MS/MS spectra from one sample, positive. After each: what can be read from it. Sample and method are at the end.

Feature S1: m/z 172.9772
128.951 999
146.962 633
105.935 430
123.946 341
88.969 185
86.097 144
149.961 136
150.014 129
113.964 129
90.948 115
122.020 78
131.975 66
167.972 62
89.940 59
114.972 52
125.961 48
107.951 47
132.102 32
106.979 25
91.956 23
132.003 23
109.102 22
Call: Likely inorganic or metal-containing ion. Eluted at 33 s.

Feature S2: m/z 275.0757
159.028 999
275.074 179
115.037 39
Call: [M+Na]+ of C10H12N4O4; best candidate, uncertain: Deoxyinosine, O=c1[nH]cnc2c1ncn2C1CC(O)C(CO)O1. This scan alone may not settle the call. Eluted at 36 s.
Peaks: 275.074 C10H12N4NaO4+ (precursor); 159.028 C5H4N4NaO+
Candidates for C10H12N4O4 [M+Na]+, with the chance of each: Deoxyinosine, O=c1[nH]cnc2c1ncn2C1CC(O)C(CO)O1 (0.55); not listed (0.45)

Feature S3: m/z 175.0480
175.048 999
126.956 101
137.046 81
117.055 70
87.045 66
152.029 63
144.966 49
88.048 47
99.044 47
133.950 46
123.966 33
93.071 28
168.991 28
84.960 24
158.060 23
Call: Ion formula C7H8N2NaO2+; adduct and structure open. Another ion of the same compound would help confirm this. Eluted at 44 s.

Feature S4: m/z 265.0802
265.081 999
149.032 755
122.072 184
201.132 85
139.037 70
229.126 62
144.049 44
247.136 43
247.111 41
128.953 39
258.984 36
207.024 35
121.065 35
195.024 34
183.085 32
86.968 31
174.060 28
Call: [M+Na]+ of C10H14N2O5; a weak lead is Thymidine, Cc1cn(C2CC(O)C(CO)O2)c(=O)[nH]c1=O or something close to it. Class: Pyrimidine nucleosides. Eluted at 46 s.
Peaks: 265.081 C10H14N2NaO5+ (precursor); 149.032 C5H6N2NaO2+; 139.037 C5H8NaO3+; 121.065 C8H9O+
Candidates for C10H14N2O5 [M+Na]+, with the chance of each: Thymidine, Cc1cn(C2CC(O)C(CO)O2)c(=O)[nH]c1=O (0.48); not listed (0.52)

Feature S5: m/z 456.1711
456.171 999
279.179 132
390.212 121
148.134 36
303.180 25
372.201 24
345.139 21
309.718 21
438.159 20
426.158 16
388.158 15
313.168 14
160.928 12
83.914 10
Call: Likely formula C17H31N5O4S2 ([M+Na]+, ion C17H31N5NaO4S2+). Another ion of the same compound would help confirm this. Eluted at 49 s.
Peaks: 456.171 C17H31N5NaO4S2+ (precursor); 390.212 C17H29N5NaO4+ loss of H2S2; 345.139 C12H26N4NaO2S2+; 313.168 C12H26N4NaO2S+; 303.180 C14H24N4NaO2+; 279.179 C12H24N4NaO2+; 148.134 C7H18NO2+

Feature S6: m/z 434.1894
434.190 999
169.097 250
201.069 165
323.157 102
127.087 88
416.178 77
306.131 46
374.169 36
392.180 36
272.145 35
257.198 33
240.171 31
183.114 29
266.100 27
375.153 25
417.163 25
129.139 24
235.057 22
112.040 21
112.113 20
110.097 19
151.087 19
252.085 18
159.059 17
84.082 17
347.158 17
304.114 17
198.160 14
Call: Likely formula C17H31N5O4S2 ([M+H]+, ion C17H32N5O4S2+). Class: Carboxylic acids and derivatives. Eluted at 49 s.
Peaks: 434.190 C17H32N5O4S2+ (precursor); 417.163 C17H29N4O4S2+ loss of NH3; 392.180 C15H30N5O3S2+ loss of C2H2O; 375.153 C15H27N4O3S2+ loss of C2H5NO; 374.169 C15H28N5O2S2+ loss of C2H4O2; 347.158 C14H27N4O2S2+ loss of C3H5NO2; 323.157 C12H27N4O2S2+; 306.131 C12H24N3O2S2+; 304.114 C15H18N3O2S+; 266.100 C9H20N3O2S2+; 257.198 C12H25N4O2+; 240.171 C12H22N3O2+; 201.069 C8H13N2O2S+; 198.160 C10H20N3O+; 183.114 C9H15N2O2+; 169.097 C8H13N2O2+; 159.059 C6H11N2OS+; 151.087 C8H11N2O+; 129.139 C7H17N2+; 127.087 C6H11N2O+; 112.113 C7H14N+; 112.040 C5H6NO2+; 110.097 C7H12N+; 84.082 C5H10N+

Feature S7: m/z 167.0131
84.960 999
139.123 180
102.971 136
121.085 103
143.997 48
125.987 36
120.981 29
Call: Likely inorganic or metal-containing ion. Eluted at 61 s.

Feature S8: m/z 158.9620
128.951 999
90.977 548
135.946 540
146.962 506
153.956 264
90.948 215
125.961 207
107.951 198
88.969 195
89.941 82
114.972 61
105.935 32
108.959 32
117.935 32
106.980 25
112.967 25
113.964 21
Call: Likely inorganic or metal-containing ion. Eluted at 79 s.

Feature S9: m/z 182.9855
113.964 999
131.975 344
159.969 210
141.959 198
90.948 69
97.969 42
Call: Likely inorganic or metal-containing ion. Eluted at 86 s.

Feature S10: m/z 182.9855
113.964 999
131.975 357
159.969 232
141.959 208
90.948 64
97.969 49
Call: Likely inorganic or metal-containing ion. Eluted at 112 s.

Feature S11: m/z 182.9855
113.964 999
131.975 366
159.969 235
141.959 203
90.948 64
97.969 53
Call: Likely inorganic or metal-containing ion. Eluted at 133 s.

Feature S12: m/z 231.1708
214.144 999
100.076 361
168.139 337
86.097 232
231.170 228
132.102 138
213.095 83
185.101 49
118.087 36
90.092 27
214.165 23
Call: [M+H]+ of C11H22N2O3; a weak lead is 2-(5-aminopentanoylamino)-4-methylpentanoic acid, CC(C)CC(NC(=O)CCCCN)C(=O)O or something close to it. Eluted at 159 s.
Peaks: 231.170 C11H23N2O3+ (precursor); 214.144 C11H20NO3+ loss of NH3; 168.139 C10H18NO+ loss of CH5NO2; 132.102 C6H14NO2+ loss of C5H9NO; 100.076 C5H10NO+; 86.097 C5H12N+
Candidates for C11H22N2O3 [M+H]+, with the chance of each: 2-(5-aminopentanoylamino)-4-methylpentanoic acid, CC(C)CC(NC(=O)CCCCN)C(=O)O (0.64); not listed (0.36)

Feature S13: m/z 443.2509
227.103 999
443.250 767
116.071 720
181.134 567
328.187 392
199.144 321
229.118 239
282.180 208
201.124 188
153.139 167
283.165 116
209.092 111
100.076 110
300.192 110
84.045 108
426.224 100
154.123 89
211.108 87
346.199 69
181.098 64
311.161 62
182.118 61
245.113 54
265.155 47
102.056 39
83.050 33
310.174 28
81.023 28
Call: Likely formula C20H34N4O7 ([M+H]+, ion C20H35N4O7+). Class: Carboxylic acids and derivatives. Eluted at 173 s.
Peaks: 443.250 C20H35N4O7+ (precursor); 426.224 C20H32N3O7+ loss of NH3; 346.199 C15H28N3O6+ loss of C5H7NO; 328.187 C15H26N3O5+; 311.161 C15H23N2O5+; 300.192 C14H26N3O4+; 283.165 C14H23N2O4+; 265.155 C14H21N2O3+; 245.113 C10H17N2O5+; 229.118 C10H17N2O4+; 227.103 C10H15N2O4+; 211.108 C10H15N2O3+; 209.092 C10H13N2O3+; 201.124 C9H17N2O3+; 199.144 C10H19N2O2+; 182.118 C10H16NO2+; 181.134 C10H17N2O+; 181.098 C9H13N2O2+; 154.123 C9H16NO+; 153.139 C9H17N2+; 116.071 C5H10NO2+; 100.076 C5H10NO+; 84.045 C4H6NO+

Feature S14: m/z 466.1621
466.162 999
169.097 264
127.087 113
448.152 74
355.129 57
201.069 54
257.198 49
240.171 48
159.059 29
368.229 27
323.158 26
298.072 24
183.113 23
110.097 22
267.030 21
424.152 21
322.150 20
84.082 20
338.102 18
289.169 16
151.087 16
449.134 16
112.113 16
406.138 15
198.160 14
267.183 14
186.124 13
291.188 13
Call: Precursor loses H2O to 448.152. By mass alone: 112.113 C7H14N+, 110.097 C7H12N+, 84.082 C5H10N+. Candidate ion formulas, none certain: C19H29N3NaO7S+ 0.34. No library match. Eluted at 176 s.

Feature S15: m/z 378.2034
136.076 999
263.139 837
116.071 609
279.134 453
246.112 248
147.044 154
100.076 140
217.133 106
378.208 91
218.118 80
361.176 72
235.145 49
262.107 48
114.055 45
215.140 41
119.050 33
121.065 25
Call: [M+H]+ of C19H27N3O5; a weak lead is Val-Tyr-Pro, CC(C)C(N)C(=O)NC(Cc1ccc(O)cc1)C(=O)N1CCCC1C(=O)O or something close to it. Eluted at 185 s.
Peaks: 361.176 C19H25N2O5+ loss of NH3; 279.134 C14H19N2O4+ loss of C5H9NO; 263.139 C14H19N2O3+; 262.107 C14H16NO4+; 246.112 C14H16NO3+; 235.145 C13H19N2O2+; 218.118 C13H16NO2+; 215.140 C10H19N2O3+; 147.044 C9H7O2+; 136.076 C8H10NO+; 116.071 C5H10NO2+; 114.055 C5H8NO2+; 100.076 C5H10NO+
Candidates for C19H27N3O5 [M+H]+, with the chance of each: Val-Tyr-Pro, CC(C)C(N)C(=O)NC(Cc1ccc(O)cc1)C(=O)N1CCCC1C(=O)O (0.13); NCCCCC(=O)NC(Cc1ccc(O)cc1)C(=O)N1CCCC1C(=O)O (in silico) (0.11); Tyr-Val-Pro, CC(C)C(NC(=O)C(N)Cc1ccc(O)cc1)C(=O)N1CCCC1C(=O)O (0.07); not listed (0.69)

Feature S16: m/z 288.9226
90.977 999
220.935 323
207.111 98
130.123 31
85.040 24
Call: Likely inorganic or metal-containing ion. Eluted at 197 s.

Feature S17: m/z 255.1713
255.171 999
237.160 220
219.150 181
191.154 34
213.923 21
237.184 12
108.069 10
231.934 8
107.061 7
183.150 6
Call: Likely formula C13H22N2O3 ([M+H]+, ion C13H23N2O3+). Eluted at 201 s.
Peaks: 255.171 C13H23N2O3+ (precursor); 237.160 C13H21N2O2+ loss of H2O; 219.150 C13H19N2O+ loss of 2 H2O; 191.154 C12H19N2+ loss of CH2O2 + H2O
Candidates for C13H22N2O3 [M+H]+, with the chance of each: O=C(O)CCCCCCCCC(O)c1cnc[nH]1 (in silico) (0.11); not listed (0.89)

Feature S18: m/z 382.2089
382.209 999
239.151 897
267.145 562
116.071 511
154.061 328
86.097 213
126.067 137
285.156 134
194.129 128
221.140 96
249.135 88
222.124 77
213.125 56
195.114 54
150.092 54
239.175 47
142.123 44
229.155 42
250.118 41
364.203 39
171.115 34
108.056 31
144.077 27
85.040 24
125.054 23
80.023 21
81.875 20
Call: By mass alone: 154.061 C6H8N3O2+, 126.067 C5H8N3O+, 116.071 C5H10NO2+, 86.097 C5H12N+. Often a marker: 86.097 (leucine or isoleucine immonium); isomers are possible. Candidate ion formulas, none certain: C17H28N5O5+ 0.27. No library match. Eluted at 201 s.

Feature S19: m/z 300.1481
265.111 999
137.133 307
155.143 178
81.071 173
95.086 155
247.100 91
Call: Best ion formula, uncertain: C11H26NO6S+. Eluted at 210 s.
Peaks: 265.111 C11H21O5S+ loss of H2O + NH3; 247.100 C11H19O4S+ loss of 2 H2O + NH3; 155.143 C10H19O+; 137.133 C10H17+; 95.086 C7H11+; 81.071 C6H9+

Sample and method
Sample origin: Mus musculus
Instrument: Q Exactive
Study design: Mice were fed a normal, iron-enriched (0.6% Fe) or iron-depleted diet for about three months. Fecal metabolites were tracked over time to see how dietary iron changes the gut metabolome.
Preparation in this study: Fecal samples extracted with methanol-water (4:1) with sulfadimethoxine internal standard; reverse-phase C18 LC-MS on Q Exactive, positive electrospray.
Extract: methanol-water (4:1)
Health: healthy
Treatment: iron-enriched diet (0.6% Fe)
Time: day 75
Method: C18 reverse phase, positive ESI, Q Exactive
Material: feces
Dataset: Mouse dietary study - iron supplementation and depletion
Keywords: Dietary study, iron, metals
